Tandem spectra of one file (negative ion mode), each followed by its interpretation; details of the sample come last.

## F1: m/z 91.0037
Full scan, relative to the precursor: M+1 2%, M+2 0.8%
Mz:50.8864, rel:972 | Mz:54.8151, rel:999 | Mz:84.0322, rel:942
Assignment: Best ion formula, uncertain: C2H3O4-. This scan alone may not settle the call. Much of the strong signal is not assigned to this ion. Retention 1.5 min. Collision energy 57.

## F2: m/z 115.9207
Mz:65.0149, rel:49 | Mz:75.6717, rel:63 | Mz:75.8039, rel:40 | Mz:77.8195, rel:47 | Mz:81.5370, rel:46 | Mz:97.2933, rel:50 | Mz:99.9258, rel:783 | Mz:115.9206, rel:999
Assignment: Reads as inorganic or metal-containing ion. Retention 1.6 min. Collision energy 57.

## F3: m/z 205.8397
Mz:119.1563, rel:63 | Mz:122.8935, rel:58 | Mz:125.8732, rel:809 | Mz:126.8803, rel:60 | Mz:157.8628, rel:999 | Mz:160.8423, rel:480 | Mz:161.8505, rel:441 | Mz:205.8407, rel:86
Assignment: Reads as inorganic or metal-containing ion. Retention 1.6 min. Collision energy 57.

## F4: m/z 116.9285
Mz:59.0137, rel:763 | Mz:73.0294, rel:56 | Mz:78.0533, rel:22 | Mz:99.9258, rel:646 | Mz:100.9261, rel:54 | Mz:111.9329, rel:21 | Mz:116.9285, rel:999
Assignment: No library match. No formula scored well. The spectrum may be mixed. Retention 1.6 min. Collision energy 57.

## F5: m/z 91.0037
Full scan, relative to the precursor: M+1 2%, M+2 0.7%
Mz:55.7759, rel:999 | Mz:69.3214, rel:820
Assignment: Best ion formula, uncertain: C2H3O4-. This scan alone may not settle the call. Much of the strong signal is not assigned to this ion. Retention 1.7 min. Collision energy 57.

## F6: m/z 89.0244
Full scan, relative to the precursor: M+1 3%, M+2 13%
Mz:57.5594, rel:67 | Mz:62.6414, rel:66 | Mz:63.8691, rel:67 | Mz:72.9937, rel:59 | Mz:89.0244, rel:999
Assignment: Best ion formula, uncertain: C3H5O3-. This scan alone may not settle the call. Retention 1.6 min. Collision energy 57.

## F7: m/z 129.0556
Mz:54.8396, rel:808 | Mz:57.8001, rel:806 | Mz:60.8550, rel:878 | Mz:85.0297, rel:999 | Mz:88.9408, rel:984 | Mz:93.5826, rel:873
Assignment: The ion is C6H9O3-. This scan alone may not settle the call. The spectrum may be mixed. Retention 1.5 min. Collision energy 57.

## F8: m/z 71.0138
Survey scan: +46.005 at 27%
Mz:53.0032, rel:109, assignment:C3HO- (loss of H2O) | Mz:59.7222, rel:25 | Mz:67.4875, rel:30 | Mz:68.9981, rel:36 | Mz:71.0138, rel:999, assignment:C3H3O2- (precursor)
Assignment: C3H3O2-; most likely C3H4O2 as [M-H]-. No structure assigned. Retention 1.6 min. Collision energy 57.
Structure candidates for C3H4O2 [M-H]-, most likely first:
  Acrylic acid, C=CC(=O)O (0.43)
  Malondialdehyde, O=CCC=O (0.11)
  2-Hydroxyprop-2-enal, C=C(O)C=O (0.09)
  cycloprop-2-ene-1,2-diol, OC1=CC1O (0.07)
  3-methylideneoxiran-2-ol, C=C1OC1O (0.05)
  not listed (0.25)

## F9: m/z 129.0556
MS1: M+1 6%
Mz:58.9940, rel:107 | Mz:68.9958, rel:106 | Mz:74.0948, rel:86 | Mz:85.0294, rel:999, assignment:C4H5O2- (loss of C2H4O) | Mz:92.8996, rel:106 | Mz:114.8419, rel:85 | Mz:129.0562, rel:125, assignment:C6H9O3- (precursor)
Assignment: C6H9O3-; most likely C6H10O3 as [M-H]-. No structure assigned. This scan alone may not settle the call. Retention 1.7 min. Collision energy 57.
Structure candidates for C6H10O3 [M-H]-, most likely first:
  2-Oxohexanoic acid, CCCCC(=O)C(=O)O (0.25)
  4-methyl-2-oxopentanoic acid, CC(C)CC(=O)C(=O)O (0.05)
  not listed (0.70)

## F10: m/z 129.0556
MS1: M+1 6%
Mz:50.3246, rel:135 | Mz:61.9881, rel:254 | Mz:71.3397, rel:132 | Mz:85.0294, rel:999, assignment:C4H5O2- (loss of C2H4O)
Assignment: The ion is C6H9O3-. This scan alone may not settle the call. Retention 1.8 min. Collision energy 57.

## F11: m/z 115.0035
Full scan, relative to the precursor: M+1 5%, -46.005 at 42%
Mz:62.5701, rel:114 | Mz:71.0139, rel:999, assignment:C3H3O2- (loss of CO2) | Mz:76.1428, rel:111
Assignment: The ion is C4H3O4-. This scan alone may not settle the call. Retention 1.7 min. Collision energy 57.

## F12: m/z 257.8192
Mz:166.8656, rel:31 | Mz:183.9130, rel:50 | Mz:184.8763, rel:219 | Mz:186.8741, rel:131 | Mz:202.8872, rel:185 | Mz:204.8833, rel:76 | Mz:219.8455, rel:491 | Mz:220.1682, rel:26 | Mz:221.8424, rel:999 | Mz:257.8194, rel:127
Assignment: Reads as inorganic or metal-containing ion. Retention 1.7 min. Collision energy 57.

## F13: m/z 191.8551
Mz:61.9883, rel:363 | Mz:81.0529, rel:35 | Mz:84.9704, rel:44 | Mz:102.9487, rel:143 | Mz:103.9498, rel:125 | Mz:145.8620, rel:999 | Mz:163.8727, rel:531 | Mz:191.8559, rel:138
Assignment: Reads as inorganic or metal-containing ion. Retention 1.7 min. Collision energy 57.

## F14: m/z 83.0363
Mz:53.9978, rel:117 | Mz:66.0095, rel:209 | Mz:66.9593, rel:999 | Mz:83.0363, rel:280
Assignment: The ion is C2H3N4-. This scan alone may not settle the call. The spectrum may be mixed. Retention 1.5 min. Collision energy 57.

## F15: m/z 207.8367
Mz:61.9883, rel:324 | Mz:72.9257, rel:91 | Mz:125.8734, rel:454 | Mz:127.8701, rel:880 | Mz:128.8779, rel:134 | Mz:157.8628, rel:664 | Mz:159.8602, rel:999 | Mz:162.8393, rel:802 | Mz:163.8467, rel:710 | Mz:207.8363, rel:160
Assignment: Reads as inorganic or metal-containing ion. Retention 1.6 min. Collision energy 57.

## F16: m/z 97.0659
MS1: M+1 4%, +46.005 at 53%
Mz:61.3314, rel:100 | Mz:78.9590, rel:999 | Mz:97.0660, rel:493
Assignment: The ion is C6H9O-. This scan alone may not settle the call. Much of the strong signal is not assigned to this ion. Retention 1.5 min. Collision energy 57.

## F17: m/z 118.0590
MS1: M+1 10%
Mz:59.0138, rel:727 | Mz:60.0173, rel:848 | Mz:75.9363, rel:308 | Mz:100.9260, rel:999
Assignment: The ion is C5H9O3-. What was isolated is the M+1 isotope of that ion. Retention 1.5 min. Collision energy 57.

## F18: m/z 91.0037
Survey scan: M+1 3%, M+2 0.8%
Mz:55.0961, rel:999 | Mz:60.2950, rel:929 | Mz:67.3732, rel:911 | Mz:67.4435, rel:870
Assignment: Best ion formula, uncertain: C2H3O4-. This scan alone may not settle the call. Much of the strong signal is not assigned to this ion. Retention 1.7 min. Collision energy 57.

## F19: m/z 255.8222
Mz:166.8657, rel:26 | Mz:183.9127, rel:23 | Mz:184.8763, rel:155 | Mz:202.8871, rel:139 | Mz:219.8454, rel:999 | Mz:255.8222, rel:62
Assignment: Reads as inorganic or metal-containing ion. Retention 1.6 min. Collision energy 57.

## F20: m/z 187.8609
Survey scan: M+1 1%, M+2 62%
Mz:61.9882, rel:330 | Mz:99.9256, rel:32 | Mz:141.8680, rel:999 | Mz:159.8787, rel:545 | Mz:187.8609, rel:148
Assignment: Reads as inorganic or metal-containing ion. Retention 1.8 min. Collision energy 57.

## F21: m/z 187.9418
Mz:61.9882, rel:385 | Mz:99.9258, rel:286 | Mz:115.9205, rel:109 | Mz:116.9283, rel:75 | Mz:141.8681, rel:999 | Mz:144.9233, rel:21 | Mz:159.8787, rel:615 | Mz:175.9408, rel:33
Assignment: Reads as inorganic or metal-containing ion. The spectrum may be mixed. Retention 1.5 min. Collision energy 57.

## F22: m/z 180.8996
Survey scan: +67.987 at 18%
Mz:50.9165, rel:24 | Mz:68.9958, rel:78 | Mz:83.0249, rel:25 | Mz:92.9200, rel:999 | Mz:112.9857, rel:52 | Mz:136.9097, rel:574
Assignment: Reads as inorganic or metal-containing ion. This scan alone may not settle the call. Retention 1.6 min. Collision energy 57.

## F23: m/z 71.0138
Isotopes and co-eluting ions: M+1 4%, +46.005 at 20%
Mz:53.0030, rel:117, assignment:C3HO- (loss of H2O) | Mz:68.9982, rel:29 | Mz:71.0138, rel:999, assignment:C3H3O2- (precursor)
Assignment: C3H3O2-; most likely C3H4O2 as [M-H]-. No structure assigned. Retention 1.6 min. Collision energy 57.
Structure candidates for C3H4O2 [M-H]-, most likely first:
  Acrylic acid, C=CC(=O)O (0.43)
  Malondialdehyde, O=CCC=O (0.11)
  2-Hydroxyprop-2-enal, C=C(O)C=O (0.09)
  cycloprop-2-ene-1,2-diol, OC1=CC1O (0.07)
  3-methylideneoxiran-2-ol, C=C1OC1O (0.05)
  not listed (0.25)

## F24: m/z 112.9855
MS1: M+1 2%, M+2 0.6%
Mz:68.9957, rel:999, assignment:CF3- (loss of CO2) | Mz:112.9852, rel:36, assignment:C2F3O2- (precursor)
Assignment: C2F3O2-; most likely C2HF3O2 as [M-H]-. No structure assigned. This scan alone may not settle the call. Retention 1.8 min. Collision energy 57.
Structure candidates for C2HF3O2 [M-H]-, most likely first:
  Trifluoroacetic acid, O=C(O)C(F)(F)F (0.43)
  2,2-difluoro-2-hydroxyacetyl fluoride, O=C(F)C(O)(F)F (0.08)
  3,3,4-trifluorodioxetane, FC1OOC1(F)F (0.03)
  not listed (0.46)

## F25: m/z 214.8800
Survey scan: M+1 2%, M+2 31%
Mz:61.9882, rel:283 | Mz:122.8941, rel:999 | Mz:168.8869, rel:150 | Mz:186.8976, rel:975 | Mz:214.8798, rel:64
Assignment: Reads as inorganic or metal-containing ion. Retention 1.8 min. Collision energy 57.

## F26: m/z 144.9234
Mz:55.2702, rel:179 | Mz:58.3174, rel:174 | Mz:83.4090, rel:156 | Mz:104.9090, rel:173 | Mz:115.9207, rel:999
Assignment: Reads as inorganic or metal-containing ion. The spectrum may be mixed. Retention 1.6 min. Collision energy 57.

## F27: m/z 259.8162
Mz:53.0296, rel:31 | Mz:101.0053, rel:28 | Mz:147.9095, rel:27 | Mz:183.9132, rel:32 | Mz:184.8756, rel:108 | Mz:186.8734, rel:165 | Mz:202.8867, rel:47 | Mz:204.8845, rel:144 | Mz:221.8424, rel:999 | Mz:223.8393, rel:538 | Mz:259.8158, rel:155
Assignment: Reads as inorganic or metal-containing ion. Retention 1.6 min. Collision energy 57.

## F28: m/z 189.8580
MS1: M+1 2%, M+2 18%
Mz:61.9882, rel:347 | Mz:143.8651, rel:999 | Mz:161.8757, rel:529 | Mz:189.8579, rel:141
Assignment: Reads as inorganic or metal-containing ion. This scan alone may not settle the call. Retention 1.8 min. Collision energy 57.

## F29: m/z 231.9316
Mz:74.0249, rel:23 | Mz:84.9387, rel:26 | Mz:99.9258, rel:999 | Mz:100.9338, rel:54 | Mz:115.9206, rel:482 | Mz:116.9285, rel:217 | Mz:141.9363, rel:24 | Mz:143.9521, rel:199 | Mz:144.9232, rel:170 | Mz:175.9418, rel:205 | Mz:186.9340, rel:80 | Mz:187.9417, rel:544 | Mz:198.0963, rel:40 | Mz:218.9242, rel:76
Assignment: Reads as inorganic or metal-containing ion. Retention 1.6 min. Collision energy 57.

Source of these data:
Organism or sample type: Homo sapiens; Rickettsia parkeri
Acquired on: Thermo Q Exactive HF hybrid Orbitrap
Material: A549 cells
Time: 4 days
Strain: A549
Treatment: Rickettsia parkeri infection
This injection: genotype: Rickettsia parkeri & human
Data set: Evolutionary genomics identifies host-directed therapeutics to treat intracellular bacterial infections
